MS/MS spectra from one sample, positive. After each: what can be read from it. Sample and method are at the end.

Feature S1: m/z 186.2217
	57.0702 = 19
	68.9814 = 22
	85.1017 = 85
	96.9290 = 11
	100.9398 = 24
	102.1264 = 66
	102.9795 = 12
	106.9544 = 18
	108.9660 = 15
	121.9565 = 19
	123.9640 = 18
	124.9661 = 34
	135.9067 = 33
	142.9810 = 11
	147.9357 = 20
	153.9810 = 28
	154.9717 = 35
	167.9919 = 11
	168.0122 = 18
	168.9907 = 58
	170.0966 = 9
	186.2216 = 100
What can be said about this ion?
Composition C12H28N+; not identified further. Some main peaks are unassigned, so the spectrum may be mixed. Retention time: 10.3 min.

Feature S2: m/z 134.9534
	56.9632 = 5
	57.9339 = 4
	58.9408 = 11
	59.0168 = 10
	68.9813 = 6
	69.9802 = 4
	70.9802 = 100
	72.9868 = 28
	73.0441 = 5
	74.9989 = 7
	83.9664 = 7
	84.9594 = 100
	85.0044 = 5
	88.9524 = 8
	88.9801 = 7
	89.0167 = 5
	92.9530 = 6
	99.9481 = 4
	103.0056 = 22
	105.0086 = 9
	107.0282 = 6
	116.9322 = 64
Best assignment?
Reads as inorganic or metal-containing ion. Retention time: 10.3 min.

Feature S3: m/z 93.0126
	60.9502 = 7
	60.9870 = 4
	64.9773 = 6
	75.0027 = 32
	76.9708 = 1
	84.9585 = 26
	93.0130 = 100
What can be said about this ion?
Neutral losses: H2O to 75.0027, CH4O to 60.9870. Retention time: 10.4 min.

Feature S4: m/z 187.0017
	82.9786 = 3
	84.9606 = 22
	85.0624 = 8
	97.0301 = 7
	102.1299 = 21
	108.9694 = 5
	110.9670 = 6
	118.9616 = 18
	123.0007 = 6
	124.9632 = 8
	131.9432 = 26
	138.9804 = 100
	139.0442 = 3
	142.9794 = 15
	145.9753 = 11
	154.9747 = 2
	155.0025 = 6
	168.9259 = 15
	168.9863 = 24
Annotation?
Tentative composition C3H8O7P+. A better scan would help confirm this. Some main peaks are unassigned, so the spectrum may be mixed. Retention time: 10.5 min.

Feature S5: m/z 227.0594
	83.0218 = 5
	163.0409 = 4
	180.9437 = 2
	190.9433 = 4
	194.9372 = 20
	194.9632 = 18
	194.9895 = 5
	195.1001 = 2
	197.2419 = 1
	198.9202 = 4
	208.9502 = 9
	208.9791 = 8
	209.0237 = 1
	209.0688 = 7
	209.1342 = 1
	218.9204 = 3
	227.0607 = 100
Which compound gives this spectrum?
Tentative composition C8H11N4O2S+. A better scan would help confirm this. Retention time: 10.6 min.

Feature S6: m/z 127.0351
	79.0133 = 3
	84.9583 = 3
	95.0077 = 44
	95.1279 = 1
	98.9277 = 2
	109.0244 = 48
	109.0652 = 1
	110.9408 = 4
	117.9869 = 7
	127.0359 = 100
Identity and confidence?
Neutral losses: H2O to 109.0244, CH4O to 95.0077. Retention time: 10.6 min.

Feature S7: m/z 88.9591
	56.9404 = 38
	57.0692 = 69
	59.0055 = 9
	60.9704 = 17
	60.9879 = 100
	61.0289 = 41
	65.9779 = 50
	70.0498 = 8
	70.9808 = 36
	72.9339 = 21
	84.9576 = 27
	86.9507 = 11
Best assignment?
Reads as inorganic or metal-containing ion. Retention time: 10.6 min.

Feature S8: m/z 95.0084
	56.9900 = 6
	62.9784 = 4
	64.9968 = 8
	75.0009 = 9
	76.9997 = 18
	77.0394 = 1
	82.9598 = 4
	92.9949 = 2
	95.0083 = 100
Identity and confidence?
Neutral losses: HF to 75.0009, CH2O to 64.9968. Retention time: 10.7 min.

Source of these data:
MS platform: 6545 Q-TOF LC/MS
Run type: blank
Title: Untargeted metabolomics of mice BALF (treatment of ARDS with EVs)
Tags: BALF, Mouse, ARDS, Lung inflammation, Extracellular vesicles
